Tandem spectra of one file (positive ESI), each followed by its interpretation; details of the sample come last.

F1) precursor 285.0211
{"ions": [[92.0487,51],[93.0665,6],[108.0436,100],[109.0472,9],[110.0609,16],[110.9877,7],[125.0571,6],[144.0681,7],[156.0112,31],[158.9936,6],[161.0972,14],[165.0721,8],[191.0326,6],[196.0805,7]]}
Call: Tentatively Sulfachloropyridazine, Nc1ccc(S(=O)(=O)Nc2ccc(Cl)nn2)cc1 or a related isomer (C10H9ClN4O2S, [M+H]+). Class: Benzene and substituted derivatives. (p = 0.69). Observed at 2.8 min.
Chance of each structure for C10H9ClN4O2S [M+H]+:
- Sulfachloropyridazine, Nc1ccc(S(=O)(=O)Nc2ccc(Cl)nn2)cc1: 0.46
- Sulfaclozine, Nc1ccc(S(=O)(=O)Nc2cncc(Cl)n2)cc1: 0.11
- other: 0.43

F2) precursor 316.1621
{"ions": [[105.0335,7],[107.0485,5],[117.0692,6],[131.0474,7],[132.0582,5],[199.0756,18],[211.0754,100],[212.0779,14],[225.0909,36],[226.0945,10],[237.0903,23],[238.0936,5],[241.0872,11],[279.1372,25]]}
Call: Reads as metal adduct ion. (p = 0.58). Observed at 3.4 min.

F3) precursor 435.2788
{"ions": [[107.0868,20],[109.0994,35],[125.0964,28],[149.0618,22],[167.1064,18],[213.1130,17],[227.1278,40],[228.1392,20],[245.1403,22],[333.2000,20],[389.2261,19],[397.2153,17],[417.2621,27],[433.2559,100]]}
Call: Fragments with one fitting formula: 125.0964 C8H13O+. Observed at 4.5 min.

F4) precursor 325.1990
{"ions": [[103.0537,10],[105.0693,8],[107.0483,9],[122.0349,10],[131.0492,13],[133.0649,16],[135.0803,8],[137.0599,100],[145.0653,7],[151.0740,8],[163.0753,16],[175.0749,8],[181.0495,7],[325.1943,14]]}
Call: Ion formula probably C18H29O5+. This scan alone may not settle the call. (p = 0.69). Observed at 3.0 min.
Chance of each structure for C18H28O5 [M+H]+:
- COc1cc(CCC(O)CC2(O)CCCCC2CO)ccc1O: 0.15
- CCCCCCOCCC(=O)C(O)Cc1ccc(O)c(OC)c1: 0.06
- other: 0.79

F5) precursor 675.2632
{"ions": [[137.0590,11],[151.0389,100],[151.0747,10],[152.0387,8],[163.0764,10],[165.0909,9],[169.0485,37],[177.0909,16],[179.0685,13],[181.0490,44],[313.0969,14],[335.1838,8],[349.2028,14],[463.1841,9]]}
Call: Ion formula probably C34H43O14+. (p = 0.79). Observed at 3.6 min.
Chance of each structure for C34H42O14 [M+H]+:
- COc1cc(CC(CO)C(CO)Cc2ccc(OC3OC(COC(=O)c4ccc(O)c(OC)c4)C(O)C(O)C3O)c(OC)c2)ccc1O: 0.20
- other: 0.80

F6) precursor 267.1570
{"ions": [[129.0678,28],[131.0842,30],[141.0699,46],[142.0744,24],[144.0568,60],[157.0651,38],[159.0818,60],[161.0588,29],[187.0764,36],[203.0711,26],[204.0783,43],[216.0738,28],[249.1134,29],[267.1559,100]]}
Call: Ion formula probably C13H24NaO4+. This scan alone may not settle the call. Observed at 2.9 min.

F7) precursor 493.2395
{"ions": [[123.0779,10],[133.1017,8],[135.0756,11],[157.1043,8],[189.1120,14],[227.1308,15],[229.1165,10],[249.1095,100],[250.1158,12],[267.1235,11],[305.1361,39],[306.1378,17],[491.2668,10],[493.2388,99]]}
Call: Fragments with one fitting formula: 133.1017 C10H13+. Observed at 4.7 min.

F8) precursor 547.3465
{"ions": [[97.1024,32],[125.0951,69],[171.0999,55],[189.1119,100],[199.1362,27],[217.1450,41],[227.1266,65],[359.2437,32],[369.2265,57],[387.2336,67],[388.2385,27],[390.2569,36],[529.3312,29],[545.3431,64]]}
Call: No annotation. Observed at 5.1 min.

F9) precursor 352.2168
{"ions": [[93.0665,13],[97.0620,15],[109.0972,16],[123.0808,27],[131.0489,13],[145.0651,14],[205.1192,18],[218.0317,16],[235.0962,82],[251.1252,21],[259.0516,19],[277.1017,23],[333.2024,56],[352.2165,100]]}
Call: Fragments with one fitting formula: 123.0808 C8H11O+. Observed at 3.4 min.

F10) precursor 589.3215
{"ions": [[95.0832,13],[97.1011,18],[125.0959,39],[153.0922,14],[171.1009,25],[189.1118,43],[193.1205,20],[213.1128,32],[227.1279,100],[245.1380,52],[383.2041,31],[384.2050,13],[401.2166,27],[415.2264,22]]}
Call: Ion formula probably C29H49O12+. (p = 0.57). Observed at 5.1 min.

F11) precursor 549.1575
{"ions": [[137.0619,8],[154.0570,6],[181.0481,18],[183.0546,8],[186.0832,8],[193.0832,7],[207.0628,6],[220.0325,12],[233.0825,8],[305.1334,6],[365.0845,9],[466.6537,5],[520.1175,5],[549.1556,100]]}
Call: Ion formula probably C24H30NaO13+. This scan alone may not settle the call. Observed at 3.3 min.

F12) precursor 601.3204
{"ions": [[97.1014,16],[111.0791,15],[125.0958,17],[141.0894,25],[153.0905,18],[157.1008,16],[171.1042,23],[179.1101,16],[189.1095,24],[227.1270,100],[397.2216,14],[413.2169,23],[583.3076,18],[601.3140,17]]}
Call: Precursor loses H2O to 583.3076. Ion formula probably C30H49O12+. This scan alone may not settle the call. Observed at 5.1 min.

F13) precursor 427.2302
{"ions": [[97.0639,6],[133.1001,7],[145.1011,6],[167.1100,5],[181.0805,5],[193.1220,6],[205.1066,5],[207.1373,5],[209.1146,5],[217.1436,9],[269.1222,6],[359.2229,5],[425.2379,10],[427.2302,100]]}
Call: Ion formula probably C20H36NaO8+. Another ion of the same compound would help confirm this. Observed at 4.2 min.

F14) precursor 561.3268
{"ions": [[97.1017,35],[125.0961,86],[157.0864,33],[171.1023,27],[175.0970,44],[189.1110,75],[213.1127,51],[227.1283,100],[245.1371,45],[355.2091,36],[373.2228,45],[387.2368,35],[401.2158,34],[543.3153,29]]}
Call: Precursor loses H2O to 543.3153. Ion formula probably C28H49O11+. Observed at 5.0 min.

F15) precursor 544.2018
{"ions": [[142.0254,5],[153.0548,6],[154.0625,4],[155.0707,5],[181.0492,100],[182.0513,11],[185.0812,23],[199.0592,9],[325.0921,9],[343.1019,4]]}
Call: Tentatively COc1cc(C(=O)OCC2OC(Oc3cc(OC)c(OC)c(OC)c3)C(O)C(O)C2O)cc(OC)c1O or a related isomer (C24H30O13, [M+NH4]+). Class: Tannins. (p = 0.53). Observed at 3.3 min.
Chance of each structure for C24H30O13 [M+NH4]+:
- COc1cc(C(=O)OCC2OC(Oc3cc(OC)c(OC)c(OC)c3)C(O)C(O)C2O)cc(OC)c1O: 0.38
- other: 0.62

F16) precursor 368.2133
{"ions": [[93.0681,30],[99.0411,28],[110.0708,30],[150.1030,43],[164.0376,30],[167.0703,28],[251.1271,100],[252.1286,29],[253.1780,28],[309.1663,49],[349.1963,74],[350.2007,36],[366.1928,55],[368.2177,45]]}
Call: Fragments with one fitting formula: 110.0708 C5H8N3+. Observed at 3.4 min.

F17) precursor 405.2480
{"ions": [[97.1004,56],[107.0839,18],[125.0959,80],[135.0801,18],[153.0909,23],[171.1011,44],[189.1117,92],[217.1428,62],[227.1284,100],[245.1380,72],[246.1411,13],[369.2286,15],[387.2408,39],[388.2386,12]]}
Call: Precursor loses 2 H2O to 369.2286. Ion formula probably C20H37O8+. Observed at 4.2 min.

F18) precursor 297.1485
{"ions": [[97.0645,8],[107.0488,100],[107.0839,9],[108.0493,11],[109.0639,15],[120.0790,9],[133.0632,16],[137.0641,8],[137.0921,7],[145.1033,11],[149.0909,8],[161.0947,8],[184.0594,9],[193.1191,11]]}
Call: Ion C19H21O3+, likely [M+H]+ of C19H20O3; structure open. (p = 0.83). Observed at 4.4 min.
Chance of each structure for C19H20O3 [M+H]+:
- Platyphyllenone, O=C(C=CCCc1ccc(O)cc1)CCc1ccc(O)cc1: 0.10
- other: 0.90

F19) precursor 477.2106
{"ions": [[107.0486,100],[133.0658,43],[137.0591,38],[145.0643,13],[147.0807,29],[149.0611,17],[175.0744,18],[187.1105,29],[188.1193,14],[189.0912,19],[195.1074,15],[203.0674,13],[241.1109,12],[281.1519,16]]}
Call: Ion C25H33O9+, likely [M+H]+ of C25H32O9; structure open. (p = 0.87). Observed at 3.2 min.

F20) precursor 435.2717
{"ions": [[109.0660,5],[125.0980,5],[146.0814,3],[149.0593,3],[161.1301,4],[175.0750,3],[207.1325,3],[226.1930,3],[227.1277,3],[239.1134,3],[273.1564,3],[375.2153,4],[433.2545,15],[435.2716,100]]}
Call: Fragments with one fitting formula: 146.0814 C6H12NO3+. Observed at 4.5 min.

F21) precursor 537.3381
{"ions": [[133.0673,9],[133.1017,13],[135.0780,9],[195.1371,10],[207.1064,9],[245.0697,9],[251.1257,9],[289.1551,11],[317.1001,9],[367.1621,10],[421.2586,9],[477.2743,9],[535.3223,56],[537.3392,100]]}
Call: Fragments with one fitting formula: 133.1017 C10H13+. Observed at 4.3 min.

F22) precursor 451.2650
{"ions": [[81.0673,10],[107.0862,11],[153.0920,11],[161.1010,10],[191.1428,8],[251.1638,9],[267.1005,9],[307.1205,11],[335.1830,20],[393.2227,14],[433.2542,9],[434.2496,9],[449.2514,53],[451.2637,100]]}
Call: Precursor loses H2O to 433.2542. Fragments with one fitting formula: 153.0920 C9H13O2+, 107.0862 C8H11+. Observed at 3.9 min.

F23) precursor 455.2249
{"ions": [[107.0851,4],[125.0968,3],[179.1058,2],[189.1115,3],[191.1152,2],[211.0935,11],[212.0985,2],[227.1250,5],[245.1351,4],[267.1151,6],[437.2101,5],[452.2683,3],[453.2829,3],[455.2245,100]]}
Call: Ion formula probably C21H36NaO9+. Observed at 4.4 min.

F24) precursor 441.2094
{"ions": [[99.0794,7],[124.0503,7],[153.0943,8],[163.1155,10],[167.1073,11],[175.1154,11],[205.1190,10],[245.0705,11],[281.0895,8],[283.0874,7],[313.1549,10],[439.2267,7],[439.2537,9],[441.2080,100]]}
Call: Ion formula probably C20H34NaO9+. Another ion of the same compound would help confirm this. Observed at 4.1 min.

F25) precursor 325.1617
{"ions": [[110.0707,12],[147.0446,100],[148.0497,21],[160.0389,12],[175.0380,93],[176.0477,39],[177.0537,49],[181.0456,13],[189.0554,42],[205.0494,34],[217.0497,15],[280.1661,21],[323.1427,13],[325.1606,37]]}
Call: Fragments with one fitting formula: 110.0707 C5H8N3+. Observed at 2.6 min.

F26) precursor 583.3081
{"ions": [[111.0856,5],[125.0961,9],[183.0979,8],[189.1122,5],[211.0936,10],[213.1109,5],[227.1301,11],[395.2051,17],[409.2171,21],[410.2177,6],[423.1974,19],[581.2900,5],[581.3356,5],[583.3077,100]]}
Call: Ion formula C28H48NaO11+; adduct and structure open. This scan alone may not settle the call. Observed at 5.0 min.

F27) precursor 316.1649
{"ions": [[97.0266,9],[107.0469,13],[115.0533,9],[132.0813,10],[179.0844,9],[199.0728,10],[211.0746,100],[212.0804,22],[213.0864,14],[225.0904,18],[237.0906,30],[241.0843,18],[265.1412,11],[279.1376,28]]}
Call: Fragments with one fitting formula: 132.0813 C9H10N+. Tentative formulas, best first: C17H22N3O3+ 0.59. Top candidate: [M+H]+ of C17H21N3O3. Observed at 2.8 min.

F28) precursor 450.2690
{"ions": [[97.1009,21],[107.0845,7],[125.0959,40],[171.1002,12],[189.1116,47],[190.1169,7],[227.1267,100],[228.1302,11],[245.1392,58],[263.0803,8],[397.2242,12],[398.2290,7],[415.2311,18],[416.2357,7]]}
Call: Precursor loses H2O + NH3 to 415.2311. Ion formula probably C21H40NO9+. Observed at 4.4 min.

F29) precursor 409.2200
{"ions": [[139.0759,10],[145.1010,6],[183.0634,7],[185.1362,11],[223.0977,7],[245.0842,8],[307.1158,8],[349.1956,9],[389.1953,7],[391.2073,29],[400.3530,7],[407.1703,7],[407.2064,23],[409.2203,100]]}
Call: Ion formula probably C20H34NaO7+. Observed at 3.1 min.

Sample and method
Organism: Homo sapiens
MS platform: maXis
Preparation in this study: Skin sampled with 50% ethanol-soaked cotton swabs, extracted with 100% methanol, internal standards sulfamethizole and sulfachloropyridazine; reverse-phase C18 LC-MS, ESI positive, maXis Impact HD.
Side: Right
Method: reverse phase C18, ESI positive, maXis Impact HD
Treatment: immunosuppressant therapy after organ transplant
Clinical group: transplant recipients, chronic illness
Material: face skin swab
Extract: methanol 100%
Time: clinic visit
Project: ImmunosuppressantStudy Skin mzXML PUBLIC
